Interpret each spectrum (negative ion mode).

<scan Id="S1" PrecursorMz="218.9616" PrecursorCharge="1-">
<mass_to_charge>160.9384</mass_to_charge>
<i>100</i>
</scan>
The ion is C8H5Cl2O3-. A better scan would help confirm this. Some main peaks are unassigned, so the spectrum may be mixed. RT 1587 s. CE 35.

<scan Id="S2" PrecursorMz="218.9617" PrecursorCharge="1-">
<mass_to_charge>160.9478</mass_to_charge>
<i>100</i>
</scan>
Best ion formula, uncertain: C8H5Cl2O3-. A better scan would help confirm this. Some main peaks are unassigned, so the spectrum may be mixed. RT 1575 s. CE 35.

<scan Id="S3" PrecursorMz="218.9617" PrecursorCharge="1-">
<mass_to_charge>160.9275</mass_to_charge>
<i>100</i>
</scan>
Best ion formula, uncertain: C8H5Cl2O3-. A better scan would help confirm this. Some main peaks are unassigned, so the spectrum may be mixed. RT 1584 s. CE 35.

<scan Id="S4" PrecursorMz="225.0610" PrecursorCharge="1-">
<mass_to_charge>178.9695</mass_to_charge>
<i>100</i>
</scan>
Best ion formula, uncertain: C7H13O8-. A better scan would help confirm this. Some main peaks are unassigned, so the spectrum may be mixed. RT 1576 s. CE 35.

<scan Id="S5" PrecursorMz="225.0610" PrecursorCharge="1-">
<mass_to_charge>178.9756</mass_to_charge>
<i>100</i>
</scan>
Best ion formula, uncertain: C7H13O8-. A better scan would help confirm this. Some main peaks are unassigned, so the spectrum may be mixed. RT 1590 s. CE 35.

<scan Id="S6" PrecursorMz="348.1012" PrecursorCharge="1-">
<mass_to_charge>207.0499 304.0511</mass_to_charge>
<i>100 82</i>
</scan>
[M-H]- of C16H19N3O4S; a weak lead is Ampicillin, CC1(C)SC2C(NC(=O)C(N)c3ccccc3)C(=O)N2C1C(=O)O or something close to it. A better scan would help confirm this. RT 1587 s. CE 35.
Assigned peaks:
  m/z 207.0499 C11H11O2S-
Candidates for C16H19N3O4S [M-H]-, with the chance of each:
  Ampicillin, CC1(C)SC2C(NC(=O)C(N)c3ccccc3)C(=O)N2C1C(=O)O, p=0.56
  CC1(C)SC2CN(NC(=O)Cc3ccccc3)C(=O)N2C1C(=O)O, p=0.06
  Penicillin T, CC1(C)SC2C(NC(=O)Cc3ccc(N)cc3)C(=O)N2C1C(=O)O, p=0.06
  cephradine, CC1=C(C(=O)O)N2C(=O)C(NC(=O)C(N)C3=CCC=CC3)C2SC1, p=0.04
  not listed, p=0.28

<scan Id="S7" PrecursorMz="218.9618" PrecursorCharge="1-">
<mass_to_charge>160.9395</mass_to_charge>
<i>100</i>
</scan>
The ion is C8H5Cl2O3-. A better scan would help confirm this. Some main peaks are unassigned, so the spectrum may be mixed. RT 1578 s. CE 35.

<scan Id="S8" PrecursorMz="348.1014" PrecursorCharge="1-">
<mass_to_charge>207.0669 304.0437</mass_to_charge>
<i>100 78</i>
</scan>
[M-H]- of C16H19N3O4S; a weak lead is Ampicillin, CC1(C)SC2C(NC(=O)C(N)c3ccccc3)C(=O)N2C1C(=O)O or something close to it. A better scan would help confirm this. RT 1589 s. CE 35.
Assigned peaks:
  m/z 207.0669 C11H11O4-
Candidates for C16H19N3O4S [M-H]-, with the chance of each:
  Ampicillin, CC1(C)SC2C(NC(=O)C(N)c3ccccc3)C(=O)N2C1C(=O)O, p=0.56
  CC1(C)SC2CN(NC(=O)Cc3ccccc3)C(=O)N2C1C(=O)O, p=0.06
  Penicillin T, CC1(C)SC2C(NC(=O)Cc3ccc(N)cc3)C(=O)N2C1C(=O)O, p=0.06
  cephradine, CC1=C(C(=O)O)N2C(=O)C(NC(=O)C(N)C3=CCC=CC3)C2SC1, p=0.04
  not listed, p=0.28

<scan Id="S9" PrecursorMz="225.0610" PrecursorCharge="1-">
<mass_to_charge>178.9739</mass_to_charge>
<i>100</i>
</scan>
Best ion formula, uncertain: C7H13O8-. A better scan would help confirm this. Some main peaks are unassigned, so the spectrum may be mixed. RT 1572 s. CE 35.

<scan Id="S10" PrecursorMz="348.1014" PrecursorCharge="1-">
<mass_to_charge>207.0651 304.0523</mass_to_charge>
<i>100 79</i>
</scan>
[M-H]- of C16H19N3O4S; a weak lead is Ampicillin, CC1(C)SC2C(NC(=O)C(N)c3ccccc3)C(=O)N2C1C(=O)O or something close to it. RT 1569 s. CE 35.
Assigned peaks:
  m/z 207.0651 C11H11O4-
Candidates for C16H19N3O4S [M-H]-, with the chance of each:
  Ampicillin, CC1(C)SC2C(NC(=O)C(N)c3ccccc3)C(=O)N2C1C(=O)O, p=0.32
  not listed, p=0.68

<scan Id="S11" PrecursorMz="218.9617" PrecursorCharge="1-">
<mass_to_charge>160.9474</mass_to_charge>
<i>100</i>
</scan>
Best ion formula, uncertain: C8H5Cl2O3-. A better scan would help confirm this. Some main peaks are unassigned, so the spectrum may be mixed. RT 1589 s. CE 35.

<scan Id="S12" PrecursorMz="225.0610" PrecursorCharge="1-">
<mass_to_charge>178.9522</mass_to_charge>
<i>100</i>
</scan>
Best ion formula, uncertain: C7H13O8-. A better scan would help confirm this. Some main peaks are unassigned, so the spectrum may be mixed. RT 1574 s. CE 35.

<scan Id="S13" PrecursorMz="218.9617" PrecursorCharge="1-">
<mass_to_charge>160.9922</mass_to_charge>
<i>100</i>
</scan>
Best ion formula, uncertain: C8H5Cl2O3-. Some main peaks are unassigned, so the spectrum may be mixed. RT 1577 s. CE 35.

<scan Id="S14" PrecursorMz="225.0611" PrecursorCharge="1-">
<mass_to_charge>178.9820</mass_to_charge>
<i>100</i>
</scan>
Best ion formula, uncertain: C7H13O8-. A better scan would help confirm this. Some main peaks are unassigned, so the spectrum may be mixed. RT 1570 s. CE 35.

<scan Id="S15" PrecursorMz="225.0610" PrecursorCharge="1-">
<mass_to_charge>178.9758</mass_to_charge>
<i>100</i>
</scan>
Best ion formula, uncertain: C7H13O8-. A better scan would help confirm this. Some main peaks are unassigned, so the spectrum may be mixed. RT 1588 s. CE 35.

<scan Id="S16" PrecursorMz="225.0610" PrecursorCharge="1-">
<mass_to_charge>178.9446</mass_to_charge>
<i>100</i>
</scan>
Best ion formula, uncertain: C7H13O8-. A better scan would help confirm this. Some main peaks are unassigned, so the spectrum may be mixed. RT 1569 s. CE 35.

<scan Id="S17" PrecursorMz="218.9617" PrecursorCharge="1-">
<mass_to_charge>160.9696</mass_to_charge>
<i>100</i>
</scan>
Best ion formula, uncertain: C8H5Cl2O3-. Some main peaks are unassigned, so the spectrum may be mixed. RT 1569 s. CE 35.

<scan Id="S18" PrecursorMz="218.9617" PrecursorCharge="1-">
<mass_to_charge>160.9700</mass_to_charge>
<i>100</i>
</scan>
Best ion formula, uncertain: C8H5Cl2O3-. Some main peaks are unassigned, so the spectrum may be mixed. RT 1571 s. CE 35.

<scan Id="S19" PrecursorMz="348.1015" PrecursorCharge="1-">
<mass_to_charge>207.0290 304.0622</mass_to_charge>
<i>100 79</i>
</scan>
[M-H]- of C16H19N3O4S; a weak lead is Ampicillin, CC1(C)SC2C(NC(=O)C(N)c3ccccc3)C(=O)N2C1C(=O)O or something close to it. A better scan would help confirm this. RT 1578 s. CE 35.
Assigned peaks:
  m/z 304.0622 C15H14NO4S- (loss of CH4N2)
Candidates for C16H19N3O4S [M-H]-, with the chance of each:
  Ampicillin, CC1(C)SC2C(NC(=O)C(N)c3ccccc3)C(=O)N2C1C(=O)O, p=0.56
  CC1(C)SC2CN(NC(=O)Cc3ccccc3)C(=O)N2C1C(=O)O, p=0.06
  Penicillin T, CC1(C)SC2C(NC(=O)Cc3ccc(N)cc3)C(=O)N2C1C(=O)O, p=0.06
  cephradine, CC1=C(C(=O)O)N2C(=O)C(NC(=O)C(N)C3=CCC=CC3)C2SC1, p=0.04
  not listed, p=0.28

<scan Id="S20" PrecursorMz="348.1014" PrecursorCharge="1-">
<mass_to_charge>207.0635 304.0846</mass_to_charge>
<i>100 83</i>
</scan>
[M-H]- of C16H19N3O4S; a weak lead is Ampicillin, CC1(C)SC2C(NC(=O)C(N)c3ccccc3)C(=O)N2C1C(=O)O or something close to it. A better scan would help confirm this. RT 1583 s. CE 35.
Candidates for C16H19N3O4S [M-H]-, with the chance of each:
  Ampicillin, CC1(C)SC2C(NC(=O)C(N)c3ccccc3)C(=O)N2C1C(=O)O, p=0.56
  CC1(C)SC2CN(NC(=O)Cc3ccccc3)C(=O)N2C1C(=O)O, p=0.06
  Penicillin T, CC1(C)SC2C(NC(=O)Cc3ccc(N)cc3)C(=O)N2C1C(=O)O, p=0.06
  cephradine, CC1=C(C(=O)O)N2C(=O)C(NC(=O)C(N)C3=CCC=CC3)C2SC1, p=0.04
  not listed, p=0.28

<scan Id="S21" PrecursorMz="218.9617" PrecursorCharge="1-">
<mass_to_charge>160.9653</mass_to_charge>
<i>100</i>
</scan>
Best ion formula, uncertain: C8H5Cl2O3-. Some main peaks are unassigned, so the spectrum may be mixed. RT 1582 s. CE 35.

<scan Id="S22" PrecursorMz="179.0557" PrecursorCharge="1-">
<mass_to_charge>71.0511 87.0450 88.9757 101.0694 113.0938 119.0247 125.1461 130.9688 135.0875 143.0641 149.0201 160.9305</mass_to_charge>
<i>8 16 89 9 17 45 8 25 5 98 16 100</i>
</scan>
Best ion formula, uncertain: C6H11O6-. This ion alone may not settle the call. Some main peaks are unassigned, so the spectrum may be mixed. RT 1576 s. CE 35.

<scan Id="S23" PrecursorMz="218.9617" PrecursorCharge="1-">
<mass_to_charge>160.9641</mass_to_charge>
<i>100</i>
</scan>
The ion is C8H5Cl2O3-. A better scan would help confirm this. Some main peaks are unassigned, so the spectrum may be mixed. RT 1573 s. CE 35.

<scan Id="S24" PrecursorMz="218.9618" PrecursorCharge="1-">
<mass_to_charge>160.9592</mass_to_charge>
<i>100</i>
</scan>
The ion is C8H5Cl2O3-. A better scan would help confirm this. Some main peaks are unassigned, so the spectrum may be mixed. RT 1580 s. CE 35.

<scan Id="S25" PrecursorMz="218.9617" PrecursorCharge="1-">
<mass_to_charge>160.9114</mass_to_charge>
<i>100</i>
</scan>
Best ion formula, uncertain: C8H5Cl2O3-. A better scan would help confirm this. Some main peaks are unassigned, so the spectrum may be mixed. RT 1585 s. CE 35.

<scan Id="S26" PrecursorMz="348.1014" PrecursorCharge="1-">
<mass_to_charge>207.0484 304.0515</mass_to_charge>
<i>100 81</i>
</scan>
[M-H]- of C16H19N3O4S; a weak lead is Ampicillin, CC1(C)SC2C(NC(=O)C(N)c3ccccc3)C(=O)N2C1C(=O)O or something close to it. A better scan would help confirm this. RT 1576 s. CE 35.
Assigned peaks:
  m/z 207.0484 C11H11O2S-
Candidates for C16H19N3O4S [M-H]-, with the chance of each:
  Ampicillin, CC1(C)SC2C(NC(=O)C(N)c3ccccc3)C(=O)N2C1C(=O)O, p=0.56
  CC1(C)SC2CN(NC(=O)Cc3ccccc3)C(=O)N2C1C(=O)O, p=0.06
  Penicillin T, CC1(C)SC2C(NC(=O)Cc3ccc(N)cc3)C(=O)N2C1C(=O)O, p=0.06
  cephradine, CC1=C(C(=O)O)N2C(=O)C(NC(=O)C(N)C3=CCC=CC3)C2SC1, p=0.04
  not listed, p=0.28

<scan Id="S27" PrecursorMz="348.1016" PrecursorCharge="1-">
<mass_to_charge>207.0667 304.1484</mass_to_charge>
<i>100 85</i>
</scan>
[M-H]- of C16H19N3O4S; a weak lead is Ampicillin, CC1(C)SC2C(NC(=O)C(N)c3ccccc3)C(=O)N2C1C(=O)O or something close to it. A better scan would help confirm this. RT 1580 s. CE 35.
Assigned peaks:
  m/z 207.0667 C11H11O4-
Candidates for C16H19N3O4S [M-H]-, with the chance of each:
  Ampicillin, CC1(C)SC2C(NC(=O)C(N)c3ccccc3)C(=O)N2C1C(=O)O, p=0.56
  CC1(C)SC2CN(NC(=O)Cc3ccccc3)C(=O)N2C1C(=O)O, p=0.06
  Penicillin T, CC1(C)SC2C(NC(=O)Cc3ccc(N)cc3)C(=O)N2C1C(=O)O, p=0.06
  cephradine, CC1=C(C(=O)O)N2C(=O)C(NC(=O)C(N)C3=CCC=CC3)C2SC1, p=0.04
  not listed, p=0.28

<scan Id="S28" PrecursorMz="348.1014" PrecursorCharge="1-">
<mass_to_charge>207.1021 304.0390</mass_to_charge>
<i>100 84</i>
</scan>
[M-H]- of C16H19N3O4S; a weak lead is Ampicillin, CC1(C)SC2C(NC(=O)C(N)c3ccccc3)C(=O)N2C1C(=O)O or something close to it. A better scan would help confirm this. RT 1582 s. CE 35.
Assigned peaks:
  m/z 207.1021 C12H15O3-
  m/z 304.0390 C13H10N3O4S- (loss of C3H8)
Candidates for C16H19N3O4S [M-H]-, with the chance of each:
  Ampicillin, CC1(C)SC2C(NC(=O)C(N)c3ccccc3)C(=O)N2C1C(=O)O, p=0.56
  CC1(C)SC2CN(NC(=O)Cc3ccccc3)C(=O)N2C1C(=O)O, p=0.06
  Penicillin T, CC1(C)SC2C(NC(=O)Cc3ccc(N)cc3)C(=O)N2C1C(=O)O, p=0.06
  cephradine, CC1=C(C(=O)O)N2C(=O)C(NC(=O)C(N)C3=CCC=CC3)C2SC1, p=0.04
  not listed, p=0.28

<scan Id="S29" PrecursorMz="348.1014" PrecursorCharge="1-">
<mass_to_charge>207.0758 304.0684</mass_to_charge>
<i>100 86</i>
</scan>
[M-H]- of C16H19N3O4S; a weak lead is Ampicillin, CC1(C)SC2C(NC(=O)C(N)c3ccccc3)C(=O)N2C1C(=O)O or something close to it. A better scan would help confirm this. RT 1585 s. CE 35.
Assigned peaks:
  m/z 207.0758 C10H11N2O3-
Candidates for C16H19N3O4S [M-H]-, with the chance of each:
  Ampicillin, CC1(C)SC2C(NC(=O)C(N)c3ccccc3)C(=O)N2C1C(=O)O, p=0.56
  CC1(C)SC2CN(NC(=O)Cc3ccccc3)C(=O)N2C1C(=O)O, p=0.06
  Penicillin T, CC1(C)SC2C(NC(=O)Cc3ccc(N)cc3)C(=O)N2C1C(=O)O, p=0.06
  cephradine, CC1=C(C(=O)O)N2C(=O)C(NC(=O)C(N)C3=CCC=CC3)C2SC1, p=0.04
  not listed, p=0.28

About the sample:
Listed for the study as a whole: Jatropha curcas, blank sample
MS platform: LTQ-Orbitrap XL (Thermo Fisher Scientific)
Sample: isolate: KDRI2022_SE15_JC0003; tissue: fruit; dev stage: stage 3; organism: Jatropha curcas
Dataset: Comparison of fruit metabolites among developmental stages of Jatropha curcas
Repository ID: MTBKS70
